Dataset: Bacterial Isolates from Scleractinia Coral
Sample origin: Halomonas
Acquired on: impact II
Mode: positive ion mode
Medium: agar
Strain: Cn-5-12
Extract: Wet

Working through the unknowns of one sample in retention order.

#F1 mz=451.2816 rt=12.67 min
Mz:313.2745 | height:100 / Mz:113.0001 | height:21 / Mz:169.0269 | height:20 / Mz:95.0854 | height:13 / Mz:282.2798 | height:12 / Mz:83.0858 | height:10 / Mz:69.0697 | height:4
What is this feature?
Ion formula probably C22H44O7P+. (p = 0.59).
Annotated peaks: 69.0697 C5H9+ | 83.0858 C6H11+ | 95.0854 C7H11+ | 113.0001 CH6O4P+ | 169.0269 C4H10O5P+ | 313.2745 C19H37O3+
Possible structures for C22H43O7P [M+H]+ (probability): CCCCCCCCC=CCCCCCCCC(=O)OCC(O)COP(=O)(O)OC: 0.39 | other: 0.61

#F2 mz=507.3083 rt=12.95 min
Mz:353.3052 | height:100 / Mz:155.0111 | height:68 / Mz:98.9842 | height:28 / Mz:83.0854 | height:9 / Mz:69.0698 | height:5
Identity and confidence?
Ion formula probably C25H48O8P+. Likely class: Glycerophospholipids. (p = 0.65).
Annotated peaks: 69.0698 C5H9+ | 83.0854 C6H11+ | 98.9842 H4O4P+ | 155.0111 C3H8O5P+ | 353.3052 C22H41O3+

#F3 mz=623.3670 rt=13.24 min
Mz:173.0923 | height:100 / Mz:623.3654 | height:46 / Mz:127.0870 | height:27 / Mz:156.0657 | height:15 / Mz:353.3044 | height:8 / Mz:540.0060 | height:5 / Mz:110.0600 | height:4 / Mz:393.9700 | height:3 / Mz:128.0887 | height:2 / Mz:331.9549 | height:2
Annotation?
Ion formula probably C29H56N2O10P+. (p = 0.62).
Annotated peaks: 127.0870 C6H11N2O+ | 156.0657 C7H10NO3+ | 173.0923 C7H13N2O3+ | 353.3044 C22H41O3+ | 623.3654 precursor
